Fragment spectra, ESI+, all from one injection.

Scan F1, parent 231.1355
**strong** 95.061 [C5H7N2+] / 97.077 [C5H9N2+] / 109.077 [C6H9N2+] / 110.072 [C5H8N3+] / 112.088 [C5H10N3+] / 122.072 [C6H8N3+] / 124.087 [C6H10N3+] / 134.072 [C7H8N3+ loss of C4H7N3] / 136.087 [C7H10N3+ loss of C4H5N3] / 148.087 [C8H10N3+ loss of C3H5N3] / 149.083 [C7H9N4+ loss of C4H6N2] / 150.103 [C8H12N3+ loss of C3H3N3] / 151.098 [C7H11N4+ loss of C4H4N2] / 162.103 [C9H12N3+ loss of C2H3N3] / 163.098 [C8H11N4+ loss of C3H4N2] / 173.083 [C9H9N4+ loss of C2H6N2] / 187.098 [C10H11N4+ loss of CH4N2] / 188.093 [C9H10N5+ loss of C2H5N] / 189.114 [C10H13N4+ loss of CH2N2] / 190.108 / 191.116 / 204.125 [C10H14N5+ loss of HCN] / 214.110 [C11H12N5+ loss of NH3] / 231.136 [precursor]
**weak** 56.050 [C3H6N+] / 111.092 [C6H11N2+] / 121.077 [C7H9N2+] / 123.092 [C7H11N2+] / 137.083 [C6H9N4+ loss of C5H6N2] / 161.082 [C8H9N4+ loss of C3H6N2] / 172.087 [C10H10N3+ loss of CH5N3] / 174.103 [C10H12N3+ loss of CH3N3] / 175.098 [C9H11N4+ loss of C2H4N2] / 203.129 / 213.114 / 215.131
Annotation: Best ion formula, uncertain: C11H15N6+. This scan alone may not settle the call. RT 714 s.

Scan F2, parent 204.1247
**strong** 113.964 / 122.072 [C6H8N3+ loss of C4H6N2] / 131.975 / 136.087 [C7H10N3+ loss of C3H4N2] / 149.024 / 154.991 / 161.082 [C8H9N4+ loss of C2H5N] / 162.103 [C9H12N3+ loss of CH2N2] / 163.098 [C8H11N4+ loss of C2H3N] / 187.098 [C10H11N4+ loss of NH3] / 204.125 [precursor]
**weak** 81.046 [C4H5N2+] / 83.061 [C4H7N2+] / 95.061 [C5H7N2+] / 97.077 [C5H9N2+] / 98.072 [C4H8N3+] / 109.077 [C6H9N2+ loss of C4H5N3] / 110.072 [C5H8N3+ loss of C5H6N2] / 111.080 / 121.077 [C7H9N2+ loss of C3H5N3] / 123.092 [C7H11N2+ loss of C3H3N3] / 124.088 [C6H10N3+ loss of C4H4N2] / 134.072 [C7H8N3+ loss of C3H6N2] / 135.067 [C6H7N4+ loss of C4H7N] / 135.092 [C8H11N2+ loss of C2H3N3] / 137.083 [C6H9N4+ loss of C4H5N] / 146.072 [C8H8N3+ loss of C2H6N2] / 148.087 [C8H10N3+ loss of C2H4N2] / 149.083 [C7H9N4+ loss of C3H5N] / 160.087 [C9H10N3+ loss of CH4N2] / 162.078 [C7H8N5+ loss of C3H6] / 162.088 / 164.106 [C8H12N4+•] / 176.118 / 177.114 / 188.119
Annotation: Best ion formula, uncertain: C10H14N5+. This spectrum alone may not be enough to confirm it. RT 714 s.

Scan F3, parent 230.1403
**strong** 110.072 [C5H8N3+] / 122.072 [C6H8N3+] / 147.067 [C7H7N4+ loss of C5H9N] / 148.087 [C8H10N3+ loss of C4H6N2] / 149.083 [C7H9N4+ loss of C5H7N] / 161.082 [C8H9N4+ loss of C4H7N] / 163.098 [C8H11N4+ loss of C4H5N] / 187.099 [C10H11N4+ loss of C2H5N] / 188.093 [C9H10N5+ loss of C3H6] / 189.115 [C10H13N4+ loss of C2H3N] / 190.109 [C9H12N5+ loss of C3H4] / 191.117 [C9H13N5+•] / 202.110 [C10H12N5+ loss of C2H4] / 214.109 [C11H12N5+ loss of CH4] / 230.141 [precursor]
**weak** 95.061 [C5H7N2+] / 97.077 [C5H9N2+] / 109.077 [C6H9N2+] / 111.080 / 112.088 [C5H10N3+] / 120.056 [C6H6N3+] / 121.077 [C7H9N2+] / 124.087 [C6H10N3+] / 134.072 [C7H8N3+ loss of C5H8N2] / 136.087 [C7H10N3+ loss of C5H6N2] / 137.083 [C6H9N4+ loss of C6H7N] / 146.072 [C8H8N3+ loss of C4H8N2] / 150.090 / 151.098 [C7H11N4+ loss of C5H5N] / 162.102 / 173.082 [C9H9N4+ loss of C3H7N] / 175.098 [C9H11N4+ loss of C3H5N] / 189.101 / 203.129 [C11H15N4+ loss of HCN] / 204.125 [C10H14N5+ loss of C2H2] / 213.114 [C12H13N4+ loss of NH3]
Annotation: Best ion formula, uncertain: C12H16N5+. This spectrum alone may not be enough to confirm it. RT 717 s.

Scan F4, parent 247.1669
**strong** 124.087 [C6H10N3+] / 247.167 [precursor]
**weak** 59.061 / 83.061 / 95.061 [C5H7N2+] / 97.077 [C5H9N2+] / 98.072 / 109.077 [C6H9N2+] / 110.072 [C5H8N3+] / 111.092 [C6H11N2+] / 112.088 [C5H10N3+] / 122.072 [C6H8N3+] / 123.092 [C7H11N2+] / 125.091 / 136.087 [C7H10N3+] / 137.082 [C6H9N4+] / 138.103 [C7H12N3+] / 148.087 [C8H10N3+ loss of C4H9N3] / 149.083 / 150.103 [C8H12N3+ loss of C4H7N3] / 151.098 [C7H11N4+ loss of C5H8N2] / 161.083 / 162.103 [C9H12N3+ loss of C3H7N3] / 163.098 [C8H11N4+ loss of C4H8N2] / 164.118 [C9H14N3+ loss of C3H5N3] / 165.114 [C8H13N4+ loss of C4H6N2] / 177.114 / 189.114 [C10H13N4+ loss of C2H6N2] / 202.110 / 203.130 [C11H15N4+ loss of CH4N2] / 204.125 [C10H14N5+ loss of C2H5N] / 205.121 [C9H13N6+ loss of C3H6] / 205.146 [C11H17N4+ loss of CH2N2] / 206.141 [C10H16N5+ loss of C2H3N] / 225.044 / 230.141 [C12H16N5+ loss of NH3]
Annotation: Best ion formula, uncertain: C12H19N6+. RT 715 s.

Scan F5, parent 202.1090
**strong** 134.072 [C7H8N3+ loss of C3H4N2] / 160.087 [C9H10N3+ loss of CH2N2] / 161.083 [C8H9N4+ loss of C2H3N] / 162.090 [C8H10N4+•] / 175.098 [C9H11N4+ loss of HCN] / 202.109 [precursor]
**weak** 81.046 [C4H5N2+] / 83.061 [C4H7N2+] / 93.045 [C5H5N2+] / 95.061 [C5H7N2+] / 107.061 [C6H7N2+ loss of C4H5N3] / 109.076 [C6H9N2+ loss of C4H3N3] / 111.969 / 119.061 [C7H7N2+ loss of C3H5N3] / 120.056 [C6H6N3+ loss of C4H6N2] / 121.064 / 121.077 [C7H9N2+ loss of C3H3N3] / 122.072 [C6H8N3+ loss of C4H4N2] / 129.979 / 133.076 [C8H9N2+ loss of C2H3N3] / 135.067 [C6H7N4+ loss of C4H5N] / 136.087 [C7H10N3+ loss of C3H2N2] / 146.072 [C8H8N3+ loss of C2H4N2] / 148.087 [C8H10N3+ loss of C2H2N2] / 149.083 [C7H9N4+ loss of C3H3N] / 158.072 [C9H8N3+ loss of CH4N2] / 159.067 [C8H7N4+ loss of C2H5N] / 162.078 [C7H8N5+ loss of C3H4] / 162.103 [C9H12N3+ loss of CN2] / 163.110 / 173.083 / 174.103 / 176.117 / 179.093 / 185.083 [C10H9N4+ loss of NH3] / 186.104
Annotation: The ion is C10H12N5+. This scan alone may not settle the call. RT 714 s.

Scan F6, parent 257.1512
**strong** 95.061 [C5H7N2+] / 97.077 [C5H9N2+] / 109.077 [C6H9N2+] / 110.072 [C5H8N3+] / 111.080 / 112.088 [C5H10N3+] / 122.072 [C6H8N3+] / 124.088 [C6H10N3+] / 134.072 [C7H8N3+] / 136.087 [C7H10N3+] / 137.083 [C6H9N4+] / 148.087 [C8H10N3+] / 149.083 [C7H9N4+] / 150.103 [C8H12N3+] / 161.082 [C8H9N4+ loss of C5H8N2] / 163.098 [C8H11N4+ loss of C5H6N2] / 173.082 [C9H9N4+ loss of C4H8N2] / 174.078 [C8H8N5+ loss of C5H9N] / 174.102 / 175.098 [C9H11N4+ loss of C4H6N2] / 176.093 [C8H10N5+ loss of C5H7N] / 187.099 [C10H11N4+ loss of C3H6N2] / 188.093 [C9H10N5+ loss of C4H7N] / 189.114 [C10H13N4+ loss of C3H4N2] / 199.099 [C11H11N4+ loss of C2H6N2] / 200.093 / 202.109 [C10H12N5+ loss of C3H5N] / 214.109 [C11H12N5+ loss of C2H5N] / 215.105 [C10H11N6+ loss of C3H6] / 215.130 [C12H15N4+ loss of CH2N2] / 216.127 / 217.116 / 229.121 [C11H13N6+ loss of C2H4] / 230.141 [C12H16N5+ loss of HCN] / 240.126 [C13H14N5+ loss of NH3] / 257.152 [precursor]
Annotation: Best ion formula, uncertain: C13H17N6+. This ion alone may not settle the call. RT 716 s.

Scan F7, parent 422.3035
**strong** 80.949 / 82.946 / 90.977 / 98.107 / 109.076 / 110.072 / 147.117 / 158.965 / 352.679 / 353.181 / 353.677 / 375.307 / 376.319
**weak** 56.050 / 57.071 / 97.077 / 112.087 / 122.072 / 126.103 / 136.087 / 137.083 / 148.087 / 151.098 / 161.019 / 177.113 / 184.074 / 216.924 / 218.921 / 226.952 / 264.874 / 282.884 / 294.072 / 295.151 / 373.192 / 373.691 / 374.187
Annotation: Best ion formula, uncertain: C23H45KNO3+. This ion alone may not settle the call. Much of the strong signal is not assigned to this ion. RT 719 s.

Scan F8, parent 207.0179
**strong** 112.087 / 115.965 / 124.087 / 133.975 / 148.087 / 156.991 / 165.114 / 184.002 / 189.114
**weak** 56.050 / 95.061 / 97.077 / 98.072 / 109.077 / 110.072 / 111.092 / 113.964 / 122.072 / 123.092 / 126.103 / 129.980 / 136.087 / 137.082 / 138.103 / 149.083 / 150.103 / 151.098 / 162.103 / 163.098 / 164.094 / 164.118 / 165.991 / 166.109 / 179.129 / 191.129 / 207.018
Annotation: Small ions: 95.061 C5H7N2+. Formula: undetermined. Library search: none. RT 718 s.

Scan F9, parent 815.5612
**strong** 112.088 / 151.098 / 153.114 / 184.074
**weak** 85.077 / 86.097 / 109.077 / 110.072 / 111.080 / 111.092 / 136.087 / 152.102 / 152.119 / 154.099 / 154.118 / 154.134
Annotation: Small ions: 153.114 C7H13N4+, 152.119 C8H14N3+, 136.087 C7H10N3+, 112.088 C5H10N3+, 111.092 C6H11N2+, 110.072 C5H8N3+. Formula: undetermined. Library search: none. RT 714 s.

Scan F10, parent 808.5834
**strong** 86.097 [C5H12N+] / 146.982 [C2H5NaO4P+]
**weak** 81.071 / 83.086 / 95.086 [C7H11+] / 97.102 / 109.102 / 135.117 / 184.074 / 265.253 / 467.254 [C23H41NaO6P+] / 603.536 / 604.541 / 625.518 / 626.521
Annotation: Likely formula C44H84NO8P ([M+Na]+, ion C44H84NNaO8P+). RT 715 s.

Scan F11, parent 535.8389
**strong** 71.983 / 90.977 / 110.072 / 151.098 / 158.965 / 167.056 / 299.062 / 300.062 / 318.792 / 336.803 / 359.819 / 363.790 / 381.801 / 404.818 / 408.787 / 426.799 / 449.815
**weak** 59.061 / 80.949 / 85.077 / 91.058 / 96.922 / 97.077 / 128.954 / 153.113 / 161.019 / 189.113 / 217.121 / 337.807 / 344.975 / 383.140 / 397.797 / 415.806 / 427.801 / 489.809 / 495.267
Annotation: Reads as inorganic or metal-containing ion. RT 717 s.

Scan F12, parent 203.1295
**strong** 120.056 [C6H6N3+ loss of C5H9N] / 122.072 [C6H8N3+ loss of C5H7N] / 134.072 [C7H8N3+ loss of C4H7N] / 136.087 [C7H10N3+ loss of C4H5N] / 161.083 [C8H9N4+ loss of C3H6] / 162.090 / 162.103 [C9H12N3+ loss of C2H3N] / 163.098 [C8H11N4+ loss of C3H4] / 175.098 [C9H11N4+ loss of C2H4] / 187.099 [C10H11N4+ loss of CH4] / 203.129 [precursor]
**weak** 81.046 [C4H5N2+] / 83.061 [C4H7N2+] / 95.061 [C5H7N2+] / 97.077 [C5H9N2+] / 107.061 [C6H7N2+ loss of C5H8N2] / 109.077 [C6H9N2+ loss of C5H6N2] / 110.072 [C5H8N3+ loss of C6H7N] / 111.080 / 111.969 / 119.061 [C7H7N2+ loss of C4H8N2] / 121.077 [C7H9N2+ loss of C4H6N2] / 124.088 [C6H10N3+ loss of C5H5N] / 135.067 [C6H7N4+ loss of C5H8] / 137.082 [C6H9N4+ loss of C5H6] / 146.072 [C8H8N3+ loss of C3H7N] / 148.087 [C8H10N3+ loss of C3H5N] / 149.083 [C7H9N4+ loss of C4H6] / 160.087 [C9H10N3+ loss of C2H5N] / 162.078 / 163.111 / 164.106 [C8H12N4+•] / 177.114 / 179.093 / 185.083 / 186.103 [C11H12N3+ loss of NH3]
Annotation: Best ion formula, uncertain: C11H15N4+. This spectrum alone may not be enough to confirm it. RT 719 s.

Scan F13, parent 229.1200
**strong** 122.072 [C6H8N3+] / 146.071 [C8H8N3+ loss of C3H5N3] / 147.067 [C7H7N4+ loss of C4H6N2] / 148.087 [C8H10N3+ loss of C3H3N3] / 160.087 [C9H10N3+ loss of C2H3N3] / 161.083 [C8H9N4+ loss of C3H4N2] / 187.098 [C10H11N4+ loss of CH2N2] / 188.093 / 189.101 / 189.114 [C10H13N4+ loss of CN2] / 201.114 / 202.109 [C10H12N5+ loss of HCN] / 212.094 [C11H10N5+ loss of NH3] / 229.121 [precursor]
**weak** 81.046 [C4H5N2+] / 90.977 / 95.061 [C5H7N2+] / 97.077 [C5H9N2+] / 109.077 [C6H9N2+] / 110.072 [C5H8N3+] / 120.056 [C6H6N3+] / 121.077 [C7H9N2+] / 134.072 [C7H8N3+ loss of C4H5N3] / 136.087 [C7H10N3+ loss of C4H3N3] / 149.083 [C7H9N4+ loss of C4H4N2] / 162.103 [C9H12N3+ loss of C2HN3] / 163.098 [C8H11N4+ loss of C3H2N2] / 172.088 [C10H10N3+ loss of CH3N3] / 173.083 [C9H9N4+ loss of C2H4N2] / 175.098 [C9H11N4+ loss of C2H2N2] / 185.082 [C10H9N4+ loss of CH4N2] / 186.103 / 190.122 / 203.129 / 211.099 / 213.115
Annotation: Best ion formula, uncertain: C11H13N6+. This spectrum alone may not be enough to confirm it. RT 717 s.

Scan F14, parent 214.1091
**strong** 146.072 [C8H8N3+ loss of C3H4N2] / 172.087 [C10H10N3+ loss of CH2N2] / 173.083 [C9H9N4+ loss of C2H3N] / 174.078 [C8H8N5+ loss of C3H4] / 174.091 [C9H10N4+•] / 187.098 [C10H11N4+ loss of HCN] / 188.093 [C9H10N5+ loss of C2H2] / 214.109 [precursor]
**weak** 81.046 [C4H5N2+] / 95.061 [C5H7N2+] / 110.072 [C5H8N3+] / 119.061 [C7H7N2+ loss of C4H5N3] / 120.056 [C6H6N3+ loss of C5H6N2] / 122.072 [C6H8N3+ loss of C5H4N2] / 131.061 [C8H7N2+ loss of C3H5N3] / 132.056 [C7H6N3+ loss of C4H6N2] / 133.076 [C8H9N2+ loss of C3H3N3] / 134.071 [C7H8N3+ loss of C4H4N2] / 135.067 [C6H7N4+ loss of C5H5N] / 136.075 [C6H8N4+•] / 145.076 [C9H9N2+ loss of C2H3N3] / 147.067 [C7H7N4+ loss of C4H5N] / 148.087 [C8H10N3+ loss of C3H2N2] / 160.087 [C9H10N3+ loss of C2H2N2] / 161.082 [C8H9N4+ loss of C3H3N] / 171.067 [C9H7N4+ loss of C2H5N] / 174.103 [C10H12N3+ loss of CN2] / 175.085 [C8H9N5+•] / 175.110 / 186.078 [C9H8N5+ loss of C2H4] / 186.103 / 188.118 / 190.004 / 192.020 / 197.082 [C11H9N4+ loss of NH3] / 198.077 [C10H8N5+ loss of CH4]
Annotation: Best ion formula, uncertain: C11H12N5+. This scan alone may not settle the call. RT 720 s.

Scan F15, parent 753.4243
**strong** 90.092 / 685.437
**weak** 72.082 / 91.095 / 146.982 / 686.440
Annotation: Small ions: 90.092 C4H12NO+, 72.082 C4H10N+. Formula: undetermined. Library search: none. RT 716 s.

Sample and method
Species: Mus musculus
Acquired on: Q Exactive Plus
Study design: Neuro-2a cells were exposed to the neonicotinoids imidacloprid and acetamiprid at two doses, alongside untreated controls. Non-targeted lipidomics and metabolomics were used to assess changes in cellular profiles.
Material: cells
Strain: Neuro-2a
Treatment: acetamiprid
Data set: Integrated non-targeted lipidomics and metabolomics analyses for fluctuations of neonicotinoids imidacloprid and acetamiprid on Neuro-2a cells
